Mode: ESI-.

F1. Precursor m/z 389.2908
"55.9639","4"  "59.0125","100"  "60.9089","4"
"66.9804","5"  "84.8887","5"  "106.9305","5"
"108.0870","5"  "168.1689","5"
Ion formula probably C21H41O6-. Energy setting: 27.5.

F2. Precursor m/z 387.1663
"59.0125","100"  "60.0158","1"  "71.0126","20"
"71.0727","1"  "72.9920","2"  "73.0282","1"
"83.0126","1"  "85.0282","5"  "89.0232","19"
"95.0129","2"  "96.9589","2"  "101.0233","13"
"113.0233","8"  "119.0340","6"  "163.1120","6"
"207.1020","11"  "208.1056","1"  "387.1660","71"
Ion formula probably C18H27O9-. This spectrum alone may not be enough to confirm it. Energy setting: 27.5.

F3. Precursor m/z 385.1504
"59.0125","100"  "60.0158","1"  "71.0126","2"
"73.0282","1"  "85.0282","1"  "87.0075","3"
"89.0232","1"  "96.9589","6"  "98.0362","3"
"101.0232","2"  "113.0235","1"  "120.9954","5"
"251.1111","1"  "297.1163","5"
Ion formula probably C18H25O9-. This spectrum alone may not be enough to confirm it. Energy setting: 27.5.

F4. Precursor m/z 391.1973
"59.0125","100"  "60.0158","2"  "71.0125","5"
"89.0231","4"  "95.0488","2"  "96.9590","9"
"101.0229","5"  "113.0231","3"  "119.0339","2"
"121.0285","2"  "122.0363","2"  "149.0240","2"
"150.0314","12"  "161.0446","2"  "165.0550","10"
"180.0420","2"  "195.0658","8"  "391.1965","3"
Ion formula probably C18H31O9-. This spectrum alone may not be enough to confirm it. Energy setting: 27.5.

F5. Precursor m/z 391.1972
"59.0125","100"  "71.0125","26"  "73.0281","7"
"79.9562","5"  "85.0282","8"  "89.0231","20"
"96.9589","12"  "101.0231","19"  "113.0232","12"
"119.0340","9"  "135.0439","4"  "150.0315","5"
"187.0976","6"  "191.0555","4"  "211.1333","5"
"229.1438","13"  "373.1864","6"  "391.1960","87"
Ion formula probably C18H31O9-. This spectrum alone may not be enough to confirm it. Energy setting: 27.5.

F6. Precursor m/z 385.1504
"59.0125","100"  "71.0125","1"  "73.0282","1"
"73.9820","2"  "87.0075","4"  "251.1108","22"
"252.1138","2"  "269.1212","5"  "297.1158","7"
Ion formula probably C18H25O9-. Energy setting: 27.5.

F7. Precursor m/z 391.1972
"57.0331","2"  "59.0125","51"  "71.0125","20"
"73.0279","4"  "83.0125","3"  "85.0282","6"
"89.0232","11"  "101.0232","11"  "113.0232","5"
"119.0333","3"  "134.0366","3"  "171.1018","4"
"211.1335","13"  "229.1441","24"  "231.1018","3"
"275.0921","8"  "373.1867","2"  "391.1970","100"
Ion formula probably C18H31O9-. This spectrum alone may not be enough to confirm it. Energy setting: 27.5.

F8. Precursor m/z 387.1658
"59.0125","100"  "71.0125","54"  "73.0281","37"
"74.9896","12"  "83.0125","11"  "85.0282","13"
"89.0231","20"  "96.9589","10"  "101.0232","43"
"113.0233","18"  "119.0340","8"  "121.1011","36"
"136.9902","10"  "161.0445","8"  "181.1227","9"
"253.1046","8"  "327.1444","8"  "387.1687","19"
Ion formula probably C18H27O9-. This spectrum alone may not be enough to confirm it. Energy setting: 27.5.

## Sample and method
Organism listed for the study: Taraxacum mongolicum
Instrument: Q Exactive
Study: Reference metabolome of Taraxacum mongolicum, several tissues, redundant spectra removed
